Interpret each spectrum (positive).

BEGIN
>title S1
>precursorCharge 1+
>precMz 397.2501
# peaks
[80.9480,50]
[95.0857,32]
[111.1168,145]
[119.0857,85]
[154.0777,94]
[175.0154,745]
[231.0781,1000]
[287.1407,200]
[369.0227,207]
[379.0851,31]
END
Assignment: Ion formula probably C24H38KO2+. Another ion of the same compound would help confirm this. Retention 6.1 min.
Peaks:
- 111.1168 = C8H15+
- 119.0857 = C9H11+
- 175.0154 = C8H8KO2+
- 231.0781 = C12H16KO2+
- 287.1407 = C16H24KO2+

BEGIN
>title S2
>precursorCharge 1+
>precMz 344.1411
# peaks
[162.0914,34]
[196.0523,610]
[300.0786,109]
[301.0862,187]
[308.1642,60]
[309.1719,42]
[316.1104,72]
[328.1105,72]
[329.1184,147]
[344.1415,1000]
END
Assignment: Ion formula probably C20H23ClNO2+. Another ion of the same compound would help confirm this. Retention 6.2 min.
Peaks:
- 162.0914 = C10H12NO+
- 196.0523 = C10H11ClNO+
- 300.0786 = C17H15ClNO2+
- 301.0862 = C17H16ClNO2+•
- 308.1642 = C20H22NO2+
- 316.1104 = C18H19ClNO2+
- 328.1105 = C19H19ClNO2+
- 329.1184 = C19H20ClNO2+•
- 344.1415 = C20H23ClNO2+ (precursor)

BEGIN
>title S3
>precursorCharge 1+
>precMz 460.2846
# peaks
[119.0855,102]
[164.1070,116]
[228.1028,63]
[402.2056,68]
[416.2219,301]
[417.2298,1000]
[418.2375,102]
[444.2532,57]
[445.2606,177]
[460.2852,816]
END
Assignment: Formula candidates: C30H38NO3+ (score 0.89, explains 96%). If right, neutral C30H37NO3, [M+H]+. Under C30H38NO3+: peaks explained: 444.2532 C29H34NO3+, 418.2375 C27H32NO3+, 416.2219 C27H30NO3+, 402.2056 C26H28NO3+, 228.1028 C14H14NO2+, 164.1070 C10H14NO+, 119.0855 C9H11+. Precursor loses C3H6 to 418.2375. Retention 6.2 min.

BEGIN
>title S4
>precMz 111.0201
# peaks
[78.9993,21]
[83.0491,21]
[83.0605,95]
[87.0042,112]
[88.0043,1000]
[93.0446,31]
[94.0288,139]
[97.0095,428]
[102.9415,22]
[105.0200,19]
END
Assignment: Unknown. Retention 6.2 min.

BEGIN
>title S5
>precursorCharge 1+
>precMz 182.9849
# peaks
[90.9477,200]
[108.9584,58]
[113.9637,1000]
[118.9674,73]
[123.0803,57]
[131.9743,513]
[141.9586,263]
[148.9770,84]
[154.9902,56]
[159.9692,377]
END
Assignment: Likely inorganic or metal-containing ion. Retention 6.3 min.

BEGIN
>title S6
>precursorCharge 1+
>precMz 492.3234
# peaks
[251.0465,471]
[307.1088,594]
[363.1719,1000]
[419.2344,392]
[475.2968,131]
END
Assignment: Tentatively bis(2,4-ditert-butylphenyl) hydrogen phosphate, CC(C)(C)c1ccc(OP(=O)(O)Oc2ccc(C(C)(C)C)cc2C(C)(C)C)c(C(C)(C)C)c1 (C28H43O4P, [M+NH4]+). Class: Organic phosphoric acids and derivatives. Retention 6.3 min.
Peaks:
- 251.0465 = C12H12O4P+
- 307.1088 = C16H20O4P+
- 363.1719 = C20H28O4P+
- 419.2344 = C24H36O4P+
- 475.2968 = C28H44O4P+
Structure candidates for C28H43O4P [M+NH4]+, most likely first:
- bis(2,4-ditert-butylphenyl) hydrogen phosphate, CC(C)(C)c1ccc(OP(=O)(O)Oc2ccc(C(C)(C)C)cc2C(C)(C)C)c(C(C)(C)C)c1 0.64
- bis(2,6-ditert-butylphenyl) hydrogen phosphate, CC(C)(C)c1cccc(C(C)(C)C)c1OP(=O)(O)Oc1c(C(C)(C)C)cccc1C(C)(C)C 0.04
- bis(3,5-ditert-butylphenyl) hydrogen phosphate, CC(C)(C)c1cc(OP(=O)(O)Oc2cc(C(C)(C)C)cc(C(C)(C)C)c2)cc(C(C)(C)C)c1 0.03
- something else 0.29

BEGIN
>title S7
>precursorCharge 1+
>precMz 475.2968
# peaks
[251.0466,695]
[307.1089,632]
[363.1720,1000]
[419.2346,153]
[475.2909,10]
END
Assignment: Tentatively bis(2,4-ditert-butylphenyl) hydrogen phosphate, CC(C)(C)c1ccc(OP(=O)(O)Oc2ccc(C(C)(C)C)cc2C(C)(C)C)c(C(C)(C)C)c1 (C28H43O4P, [M+H]+). Retention 6.3 min.
Peaks:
- 251.0466 = C12H12O4P+
- 307.1089 = C16H20O4P+
- 363.1720 = C20H28O4P+
- 419.2346 = C24H36O4P+
Structure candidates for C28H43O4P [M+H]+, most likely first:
- bis(2,4-ditert-butylphenyl) hydrogen phosphate, CC(C)(C)c1ccc(OP(=O)(O)Oc2ccc(C(C)(C)C)cc2C(C)(C)C)c(C(C)(C)C)c1 0.51
- something else 0.49

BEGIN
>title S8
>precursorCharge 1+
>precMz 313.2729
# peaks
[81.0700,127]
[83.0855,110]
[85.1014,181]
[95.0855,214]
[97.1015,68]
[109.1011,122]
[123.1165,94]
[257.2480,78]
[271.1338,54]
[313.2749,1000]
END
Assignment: Probably MG 16:0, C19H38O4, as [M+H-H2O]+. Retention 6.3 min.
Peaks:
- 81.0700 = C6H9+
- 83.0855 = C6H11+
- 85.1014 = C6H13+
- 95.0855 = C7H11+
- 97.1015 = C7H13+
- 109.1011 = C8H13+
- 123.1165 = C9H15+
- 257.2480 = C16H33O2+
- 313.2749 = C19H37O3+ (precursor)

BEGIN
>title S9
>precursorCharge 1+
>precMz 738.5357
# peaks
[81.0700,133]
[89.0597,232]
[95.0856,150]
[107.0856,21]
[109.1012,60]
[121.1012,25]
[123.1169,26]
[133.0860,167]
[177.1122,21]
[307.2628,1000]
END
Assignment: [M+NH4]+ of C38H72O12; probably CCCCCC=CCC=CCCCCCCCC(=O)OCCOCCOCCOCCOCCOCCOCCOCCOCCOCCO or a near isomer. Class: Fatty Acyls. Retention 6.3 min.
Peaks:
- 81.0700 = C6H9+
- 89.0597 = C4H9O2+
- 95.0856 = C7H11+
- 109.1012 = C8H13+
- 133.0860 = C6H13O3+
- 307.2628 = C20H35O2+
Structure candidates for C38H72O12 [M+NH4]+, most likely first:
- CCCCCC=CCC=CCCCCCCCC(=O)OCCOCCOCCOCCOCCOCCOCCOCCOCCOCCO 0.71
- something else 0.29

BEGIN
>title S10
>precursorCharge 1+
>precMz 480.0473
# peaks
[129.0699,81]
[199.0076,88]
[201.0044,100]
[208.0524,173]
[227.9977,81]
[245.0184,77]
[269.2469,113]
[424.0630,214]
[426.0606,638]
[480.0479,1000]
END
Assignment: Likely metal adduct ion. Retention 6.3 min.

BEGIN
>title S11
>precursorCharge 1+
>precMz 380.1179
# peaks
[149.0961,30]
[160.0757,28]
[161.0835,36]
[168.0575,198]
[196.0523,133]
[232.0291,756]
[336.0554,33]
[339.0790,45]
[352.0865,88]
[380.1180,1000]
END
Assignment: Formula candidates: C20H24Cl2NO2+ (score 0.60, explains 100%). If right, neutral C20H23Cl2NO2, [M+H]+. Under C20H24Cl2NO2+: main product ions: 352.0865 C18H20Cl2NO2+, 336.0554 C17H16Cl2NO2+, 232.0291 C10H12Cl2NO+, 196.0523 C10H11ClNO+, 168.0575 C9H11ClN+. Precursor loses C2H4 to 352.0865. Retention 6.3 min.

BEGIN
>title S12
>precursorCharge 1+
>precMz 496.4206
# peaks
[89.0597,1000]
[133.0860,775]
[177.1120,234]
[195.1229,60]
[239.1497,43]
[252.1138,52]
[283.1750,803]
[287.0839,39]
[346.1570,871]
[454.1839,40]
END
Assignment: Ion C26H58NO7+, likely [M+NH4]+ of C26H54O7; structure open. Retention 6.4 min.
Peaks:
- 195.1229 = C8H19O5+
- 239.1497 = C10H23O6+
- 283.1750 = C12H27O7+
Structure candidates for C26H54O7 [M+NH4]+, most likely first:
- 3,6,9,12,15,18-Hexaoxadotriacontan-1-ol, CCCCCCCCCCCCCCOCCOCCOCCOCCOCCOCCO 0.30
- CCCCCCCCCCCCC(C)OCCOCCOCCOCCOCCOCCO (in silico) 0.07
- something else 0.63

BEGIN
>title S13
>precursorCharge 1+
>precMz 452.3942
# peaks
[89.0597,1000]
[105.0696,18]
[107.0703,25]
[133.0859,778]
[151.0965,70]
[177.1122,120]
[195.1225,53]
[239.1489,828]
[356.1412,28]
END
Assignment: [M+NH4]+ of C24H50O6; probably CCCCCCCCCCCCCCOCCOCCOCCOCCOCCO or a near isomer. Class: Organooxygen compounds. Retention 6.4 min.
Peaks:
- 151.0965 = C6H15O4+
- 195.1225 = C8H19O5+
- 239.1489 = C10H23O6+
Structure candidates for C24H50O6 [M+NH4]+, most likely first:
- CCCCCCCCCCCCCCOCCOCCOCCOCCOCCO 0.75
- something else 0.25

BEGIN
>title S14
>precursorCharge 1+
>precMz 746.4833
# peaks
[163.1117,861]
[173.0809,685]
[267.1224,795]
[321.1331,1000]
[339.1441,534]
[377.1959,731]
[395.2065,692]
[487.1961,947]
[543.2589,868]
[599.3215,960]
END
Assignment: Ion C42H68NO10+, likely [M+NH4]+ of C42H64O10; structure open. Class: Benzene and substituted derivatives. Retention 6.4 min.
Peaks:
- 163.1117 = C11H15O+
- 173.0809 = C8H13O4+
- 267.1224 = C14H19O5+
- 321.1331 = C17H21O6+
- 339.1441 = C17H23O7+
- 377.1959 = C21H29O6+
- 395.2065 = C21H31O7+
Structure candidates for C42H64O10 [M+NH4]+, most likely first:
- CC(C)(C)c1cc(CCC(=O)OCC(CO)(COC(=O)CCO)COC(=O)CCc2cc(C(C)(C)C)c(O)c(C(C)(C)C)c2)cc(C(C)(C)C)c1O (in silico) 0.06
- CC(C)(C)c1cc(CCC(=O)OCC(CO)(COCCC(=O)O)COC(=O)CCc2cc(C(C)(C)C)c(O)c(C(C)(C)C)c2)cc(C(C)(C)C)c1O (in silico) 0.06
- something else 0.88

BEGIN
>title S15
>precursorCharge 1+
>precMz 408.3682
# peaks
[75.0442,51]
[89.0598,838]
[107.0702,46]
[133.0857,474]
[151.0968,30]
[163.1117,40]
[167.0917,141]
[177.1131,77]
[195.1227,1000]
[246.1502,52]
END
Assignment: [M+NH4]+ of C22H46O5; a weak lead is 2-[2-[2-(2-tetradecoxyethoxy)ethoxy]ethoxy]ethanol, CCCCCCCCCCCCCCOCCOCCOCCOCCO or something close to it. Class: Organooxygen compounds. Retention 6.4 min.
Peaks:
- 75.0442 = C3H7O2+
- 107.0702 = C4H11O3+
- 167.0917 = C6H15O5+
- 195.1227 = C8H19O5+
Structure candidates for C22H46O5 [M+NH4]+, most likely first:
- 2-[2-[2-(2-tetradecoxyethoxy)ethoxy]ethoxy]ethanol, CCCCCCCCCCCCCCOCCOCCOCCOCCO 0.63
- something else 0.37

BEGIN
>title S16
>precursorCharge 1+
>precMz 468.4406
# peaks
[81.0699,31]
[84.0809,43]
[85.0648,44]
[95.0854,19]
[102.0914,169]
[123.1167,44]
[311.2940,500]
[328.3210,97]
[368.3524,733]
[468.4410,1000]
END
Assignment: [M+H]+ of C29H57NO3; probably CCCCCCCCCCCCCCCCCC(=O)OCCN1C(C)(C)CC(O)CC1(C)C or a near isomer. Class: Fatty Acyls. Retention 6.4 min.
Peaks:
- 81.0699 = C6H9+
- 84.0809 = C5H10N+
- 85.0648 = C5H9O+
- 102.0914 = C5H12NO+
- 123.1167 = C9H15+
- 311.2940 = C20H39O2+
- 328.3210 = C20H42NO2+
- 368.3524 = C23H46NO2+
- 468.4410 = C29H58NO3+ (precursor)
Structure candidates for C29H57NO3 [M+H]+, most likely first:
- CCCCCCCCCCCCCCCCCC(=O)OCCN1C(C)(C)CC(O)CC1(C)C 0.71
- something else 0.29

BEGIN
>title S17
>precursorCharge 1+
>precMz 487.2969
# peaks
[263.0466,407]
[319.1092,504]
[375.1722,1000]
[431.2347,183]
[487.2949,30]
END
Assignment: Tentatively CC(C)(C)c1cc2c(c(C(C)(C)C)c1)OP(=O)(O)Oc1c(cc(C(C)(C)C)cc1C(C)(C)C)C2 (C29H43O4P, [M+H]+). Class: Organic phosphoric acids and derivatives. Retention 6.4 min.
Peaks:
- 263.0466 = C13H12O4P+
- 319.1092 = C17H20O4P+
- 375.1722 = C21H28O4P+
- 431.2347 = C25H36O4P+
- 487.2949 = C29H44O4P+ (precursor)
Structure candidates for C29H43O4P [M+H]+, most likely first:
- CC(C)(C)c1cc2c(c(C(C)(C)C)c1)OP(=O)(O)Oc1c(cc(C(C)(C)C)cc1C(C)(C)C)C2 0.54
- CC(C)(C)c1ccc2c(C(C)(C)C)c1Cc1c(C(C)(C)C)ccc(c1C(C)(C)C)OP(=O)(O)O2 0.04
- COP1(=O)Oc2c(cc(C(C)(C)C)cc2C(C)(C)C)-c2cc(C(C)(C)C)cc(C(C)(C)C)c2O1 0.04
- CC(C)(C)c1cc2c(c(C(C)(C)C)c1)Cc1c(cc(C(C)(C)C)cc1C(C)(C)C)OP(=O)(O)O2 0.04
- something else 0.34

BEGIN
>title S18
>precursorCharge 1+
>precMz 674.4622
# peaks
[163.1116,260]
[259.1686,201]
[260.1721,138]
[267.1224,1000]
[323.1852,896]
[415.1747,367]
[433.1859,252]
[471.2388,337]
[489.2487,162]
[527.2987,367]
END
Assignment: [M+NH4]+ of C39H60O8, probably CC(C)(C)c1cc(CCC(=O)OCC(CO)(CO)COC(=O)CCc2cc(C(C)(C)C)c(O)c(C(C)(C)C)c2)cc(C(C)(C)C)c1O. Class: Benzene and substituted derivatives. Retention 6.5 min.
Peaks:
- 163.1116 = C11H15O+
- 259.1686 = C17H23O2+
- 267.1224 = C14H19O5+
- 323.1852 = C18H27O5+
- 433.1859 = C23H29O8+
- 489.2487 = C27H37O8+
Structure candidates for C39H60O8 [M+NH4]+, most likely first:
- CC(C)(C)c1cc(CCC(=O)OCC(CO)(CO)COC(=O)CCc2cc(C(C)(C)C)c(O)c(C(C)(C)C)c2)cc(C(C)(C)C)c1O 0.77
- something else 0.23

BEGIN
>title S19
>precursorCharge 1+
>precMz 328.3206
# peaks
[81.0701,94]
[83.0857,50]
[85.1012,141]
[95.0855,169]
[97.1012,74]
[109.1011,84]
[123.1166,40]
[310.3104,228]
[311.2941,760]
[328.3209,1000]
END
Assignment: [M+H]+ of C20H41NO2; probably NAE 18:0, CCCCCCCCCCCCCCCCCC(=O)NCCO or a near isomer. Class: Organonitrogen compounds. Retention 6.5 min.
Peaks:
- 81.0701 = C6H9+
- 83.0857 = C6H11+
- 85.1012 = C6H13+
- 95.0855 = C7H11+
- 97.1012 = C7H13+
- 109.1011 = C8H13+
- 123.1166 = C9H15+
- 310.3104 = C20H40NO+
- 311.2941 = C20H39O2+
- 328.3209 = C20H42NO2+ (precursor)
Structure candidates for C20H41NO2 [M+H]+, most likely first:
- NAE 18:0, CCCCCCCCCCCCCCCCCC(=O)NCCO 0.82
- something else 0.18

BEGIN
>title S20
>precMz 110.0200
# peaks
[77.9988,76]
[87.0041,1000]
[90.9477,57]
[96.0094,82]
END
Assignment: Likely magnesium adduct ion: MgC2H4N3O+. A better scan would help confirm this. Retention 6.5 min.

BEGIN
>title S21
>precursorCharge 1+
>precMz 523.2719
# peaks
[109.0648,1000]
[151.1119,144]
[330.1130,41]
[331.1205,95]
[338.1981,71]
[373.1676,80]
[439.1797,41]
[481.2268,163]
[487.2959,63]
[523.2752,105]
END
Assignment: Precursor loses C3H6 to 481.2268. Low-mass fragments fit 151.1119 C10H15O+, 109.0648 C7H9O+. Retention 6.6 min.

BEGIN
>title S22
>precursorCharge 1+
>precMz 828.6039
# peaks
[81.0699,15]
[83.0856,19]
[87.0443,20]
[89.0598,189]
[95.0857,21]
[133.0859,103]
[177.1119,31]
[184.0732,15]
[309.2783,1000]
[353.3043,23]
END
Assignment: [M+NH4]+ of C42H82O14; a weak lead is CCCCCCCCC=CCCCCCCCC(=O)OCCOCCOCCOCCOCCOCCOCCOCCOCCOCCOCCOCCO or something close to it. Retention 6.6 min.
Peaks:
- 89.0598 = C4H9O2+
- 133.0859 = C6H13O3+
- 309.2783 = C20H37O2+
Structure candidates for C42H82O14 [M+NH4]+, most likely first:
- CCCCCCCCC=CCCCCCCCC(=O)OCCOCCOCCOCCOCCOCCOCCOCCOCCOCCOCCOCCO 0.68
- something else 0.32

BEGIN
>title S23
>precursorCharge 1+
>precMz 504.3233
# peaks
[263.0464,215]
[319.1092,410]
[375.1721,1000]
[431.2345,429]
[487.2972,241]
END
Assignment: Tentatively CC(C)(C)c1cc2c(c(C(C)(C)C)c1)OP(=O)(O)Oc1c(cc(C(C)(C)C)cc1C(C)(C)C)C2 (C29H43O4P, [M+NH4]+). Retention 6.7 min.
Peaks:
- 263.0464 = C13H12O4P+
- 319.1092 = C17H20O4P+
- 375.1721 = C21H28O4P+
- 431.2345 = C25H36O4P+
- 487.2972 = C29H44O4P+
Structure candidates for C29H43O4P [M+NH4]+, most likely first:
- CC(C)(C)c1cc2c(c(C(C)(C)C)c1)OP(=O)(O)Oc1c(cc(C(C)(C)C)cc1C(C)(C)C)C2 0.63
- something else 0.37

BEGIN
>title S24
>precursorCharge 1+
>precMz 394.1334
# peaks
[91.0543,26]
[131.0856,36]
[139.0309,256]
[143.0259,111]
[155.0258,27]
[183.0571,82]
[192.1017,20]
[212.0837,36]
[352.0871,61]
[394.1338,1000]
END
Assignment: Formula candidates: C21H26Cl2NO2+ (score 0.69, explains 96%); C20H26ClNO3P+ (score 0.10, explains 96%). If right, neutral C21H25Cl2NO2, [M+H]+. Under C21H26Cl2NO2+: main product ions: 352.0871 C18H20Cl2NO2+, 212.0837 C11H15ClNO+, 192.1017 C11H14NO2+, 183.0571 C10H12ClO+, 155.0258 C8H8ClO+, 143.0259 C7H8ClO+, 139.0309 C8H8Cl+, 131.0856 C10H11+, 91.0543 C7H7+. Precursor loses C3H6 to 352.0871. Retention 6.7 min.

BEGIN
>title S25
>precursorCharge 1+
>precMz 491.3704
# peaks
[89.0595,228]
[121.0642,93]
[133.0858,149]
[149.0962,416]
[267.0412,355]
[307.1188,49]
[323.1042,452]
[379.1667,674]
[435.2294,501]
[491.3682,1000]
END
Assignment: Ion formula probably C28H52NaO5+. A better scan would help confirm this. Retention 6.7 min.

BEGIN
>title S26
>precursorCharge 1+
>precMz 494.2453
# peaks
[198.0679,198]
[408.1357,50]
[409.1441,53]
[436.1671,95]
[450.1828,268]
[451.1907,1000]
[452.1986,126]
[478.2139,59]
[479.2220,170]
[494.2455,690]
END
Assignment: Formula candidates: C30H37ClNO3+ (score 0.09, explains 98%). Precursor loses C3H6 to 452.1986. Retention 6.7 min.

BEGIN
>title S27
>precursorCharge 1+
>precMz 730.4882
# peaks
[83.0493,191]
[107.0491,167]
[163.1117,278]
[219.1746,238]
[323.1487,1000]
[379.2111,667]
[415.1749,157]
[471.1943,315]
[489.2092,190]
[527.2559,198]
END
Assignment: Ion C42H68NO9+, likely [M+NH4]+ of C42H64O9; structure open. Class: Benzene and substituted derivatives. Retention 6.9 min.
Peaks:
- 83.0493 = C5H7O+
- 107.0491 = C7H7O+
- 163.1117 = C11H15O+
- 219.1746 = C15H23O+
- 323.1487 = C17H23O6+
- 379.2111 = C21H31O6+
- 415.1749 = C23H27O7+
Structure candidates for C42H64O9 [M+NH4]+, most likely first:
- CCC(=O)OCC(CO)(COC(=O)CCc1cc(C(C)(C)C)c(O)c(C(C)(C)C)c1)COC(=O)CCc1cc(C(C)(C)C)c(O)c(C(C)(C)C)c1 (in silico) 0.12
- CC(C)(C)c1cc(CCC(=O)OCC(CO)(COCC2CO2)COC(=O)CCc2cc(C(C)(C)C)c(O)c(C(C)(C)C)c2)cc(C(C)(C)C)c1O (in silico) 0.08
- something else 0.80

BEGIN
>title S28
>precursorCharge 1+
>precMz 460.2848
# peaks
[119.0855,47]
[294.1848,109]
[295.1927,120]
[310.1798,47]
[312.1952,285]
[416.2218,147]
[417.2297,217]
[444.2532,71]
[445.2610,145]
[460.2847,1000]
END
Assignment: Ion formula probably C30H38NO3+. A better scan would help confirm this. Retention 6.9 min.
Peaks:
- 119.0855 = C9H11+
- 294.1848 = C20H24NO+
- 295.1927 = C20H25NO+•
- 310.1798 = C20H24NO2+
- 312.1952 = C20H26NO2+
- 416.2218 = C27H30NO3+
- 417.2297 = C27H31NO3+•
- 444.2532 = C29H34NO3+
- 445.2610 = C29H35NO3+•
- 460.2847 = C30H38NO3+ (precursor)

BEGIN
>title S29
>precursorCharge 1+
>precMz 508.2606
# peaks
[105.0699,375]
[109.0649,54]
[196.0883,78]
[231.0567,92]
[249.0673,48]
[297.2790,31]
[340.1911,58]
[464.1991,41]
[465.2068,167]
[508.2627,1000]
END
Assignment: Formula candidates: C30H39NO4P+ (score 0.17, explains 93%). Low-mass fragments fit 109.0649 C7H9O+, 105.0699 C8H9+. Retention 6.9 min.

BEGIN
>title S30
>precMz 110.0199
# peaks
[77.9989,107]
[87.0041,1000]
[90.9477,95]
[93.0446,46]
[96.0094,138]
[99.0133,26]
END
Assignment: Likely magnesium adduct ion: MgC2H4N3O+. Retention 6.9 min.

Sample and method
Organism: Homo sapiens
MS platform: Q Exactive
Extract: methanol-water (1:1)
Material: tooth powder
Clinical group: no disease reported
Method: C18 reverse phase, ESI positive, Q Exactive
Data set: phase2 1000 teeth
